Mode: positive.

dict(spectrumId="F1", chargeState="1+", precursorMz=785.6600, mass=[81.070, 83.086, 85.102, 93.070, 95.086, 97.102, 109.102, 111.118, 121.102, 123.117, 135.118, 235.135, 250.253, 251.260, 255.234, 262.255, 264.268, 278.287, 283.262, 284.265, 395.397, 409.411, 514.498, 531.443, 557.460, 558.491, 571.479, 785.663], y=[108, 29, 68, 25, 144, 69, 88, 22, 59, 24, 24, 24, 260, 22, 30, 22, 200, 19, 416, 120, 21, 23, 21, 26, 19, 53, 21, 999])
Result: Ion C48H90NaO6+, likely [M+Na]+ of C48H90O6; structure open. This scan alone may not settle the call. Retention 9.9 min.
Annotated peaks: m/z 81.070 C6H9+; m/z 83.086 C6H11+; m/z 85.102 C6H13+; m/z 93.070 C7H9+; m/z 95.086 C7H11+; m/z 97.102 C7H13+; m/z 109.102 C8H13+; m/z 111.118 C8H15+; m/z 283.262 C18H35O2+; m/z 531.443 C34H59O4+; m/z 785.663 C48H90NaO6+ (precursor)

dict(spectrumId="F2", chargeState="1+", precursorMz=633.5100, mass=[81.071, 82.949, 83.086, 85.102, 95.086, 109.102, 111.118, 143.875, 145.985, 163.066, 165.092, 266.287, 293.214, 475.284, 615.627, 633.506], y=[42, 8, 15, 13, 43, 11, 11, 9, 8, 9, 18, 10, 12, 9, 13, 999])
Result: Ion C37H70NaO6+, likely [M+Na]+ of C37H70O6; structure open. Likely class: Glycerolipids. This scan alone may not settle the call. Retention 9.9 min.
Annotated peaks: m/z 81.071 C6H9+; m/z 83.086 C6H11+; m/z 85.102 C6H13+; m/z 95.086 C7H11+; m/z 109.102 C8H13+; m/z 633.506 C37H70NaO6+ (precursor)

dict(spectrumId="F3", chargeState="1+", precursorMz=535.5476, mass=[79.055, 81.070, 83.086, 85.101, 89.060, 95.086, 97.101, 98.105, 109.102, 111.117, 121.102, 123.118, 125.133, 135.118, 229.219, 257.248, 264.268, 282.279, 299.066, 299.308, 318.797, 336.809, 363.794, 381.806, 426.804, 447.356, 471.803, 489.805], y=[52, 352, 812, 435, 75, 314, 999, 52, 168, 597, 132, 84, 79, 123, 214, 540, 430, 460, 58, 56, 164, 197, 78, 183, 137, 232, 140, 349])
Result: Ion C36H71O2+, likely [M+H]+ of C36H70O2; structure open. Retention 9.9 min.
Annotated peaks: m/z 79.055 C6H7+; m/z 81.070 C6H9+; m/z 83.086 C6H11+; m/z 85.101 C6H13+; m/z 95.086 C7H11+; m/z 97.101 C7H13+; m/z 111.117 C8H15+; m/z 125.133 C9H17+; m/z 257.248 C16H33O2+
Candidates for C36H70O2 [M+H]+, with the chance of each: 0.30 icos-11-enyl hexadecanoate, CCCCCCCCC=CCCCCCCCCCCOC(=O)CCCCCCCCCCCCCCC; 0.07 Oleyl stearate, CCCCCCCCC=CCCCCCCCCOC(=O)CCCCCCCCCCCCCCCCC; 0.63 not listed

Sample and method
The study covers: Homo sapiens, Propionibacterium acnes
Instrument: Q Exactive
Preparation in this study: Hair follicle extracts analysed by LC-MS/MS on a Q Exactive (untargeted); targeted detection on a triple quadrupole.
Material: hair follicle extract
Study: hair follicles propimycin detection
MassIVE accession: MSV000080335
